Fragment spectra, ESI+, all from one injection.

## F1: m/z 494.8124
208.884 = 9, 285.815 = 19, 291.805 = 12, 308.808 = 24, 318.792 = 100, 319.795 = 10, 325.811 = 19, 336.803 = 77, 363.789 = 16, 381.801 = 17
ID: Reads as inorganic or metal-containing ion. It comes off at 10.5 min.

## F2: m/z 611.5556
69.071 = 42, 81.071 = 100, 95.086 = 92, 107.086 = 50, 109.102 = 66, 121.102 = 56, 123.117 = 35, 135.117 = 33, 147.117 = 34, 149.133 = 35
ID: By mass alone: 109.102 C8H13+, 95.086 C7H11+, 81.071 C6H9+. It comes off at 10.5 min.

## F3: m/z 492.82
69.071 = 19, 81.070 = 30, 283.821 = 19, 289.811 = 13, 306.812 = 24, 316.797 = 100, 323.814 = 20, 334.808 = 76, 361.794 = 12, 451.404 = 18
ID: Reads as inorganic or metal-containing ion. It comes off at 10.5 min.

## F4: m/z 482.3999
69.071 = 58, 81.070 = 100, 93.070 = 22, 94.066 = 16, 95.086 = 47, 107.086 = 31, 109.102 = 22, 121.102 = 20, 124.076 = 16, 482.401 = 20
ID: By mass alone: 95.086 C7H11+, 81.070 C6H9+, 69.071 C5H9+. It comes off at 10.6 min.

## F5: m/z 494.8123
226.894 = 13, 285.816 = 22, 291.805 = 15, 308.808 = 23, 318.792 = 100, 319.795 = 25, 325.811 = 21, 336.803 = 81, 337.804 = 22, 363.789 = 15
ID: Reads as inorganic or metal-containing ion. It comes off at 10.6 min.

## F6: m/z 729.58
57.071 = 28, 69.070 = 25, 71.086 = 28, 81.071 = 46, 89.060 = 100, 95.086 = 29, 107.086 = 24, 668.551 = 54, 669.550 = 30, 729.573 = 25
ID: By mass alone: 95.086 C7H11+, 89.060 C4H9O2+, 81.071 C6H9+. Often a marker: 89.060 (polyethylene glycol unit); isomers are possible. It comes off at 10.6 min.

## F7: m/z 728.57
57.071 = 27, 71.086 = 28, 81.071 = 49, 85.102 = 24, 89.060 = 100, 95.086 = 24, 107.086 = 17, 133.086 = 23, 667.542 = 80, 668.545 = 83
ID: A weak lead: PA 39:1, C42H81O8P, [M+H-H2O]+. The selected precursor is its M+1 isotope peak. It comes off at 10.6 min.

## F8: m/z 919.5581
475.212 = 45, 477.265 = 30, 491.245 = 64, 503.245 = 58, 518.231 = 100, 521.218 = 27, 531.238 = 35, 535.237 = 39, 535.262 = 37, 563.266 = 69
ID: No annotation. It comes off at 10.6 min.

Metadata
Species: Euphorbiaceae
Acquired on: Q-Exactive Plus
Preparation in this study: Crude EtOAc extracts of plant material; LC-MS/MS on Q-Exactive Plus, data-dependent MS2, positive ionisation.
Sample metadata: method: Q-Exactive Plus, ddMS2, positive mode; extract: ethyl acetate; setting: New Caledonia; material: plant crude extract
Study: New Caledonian Euphorbiaceae part2
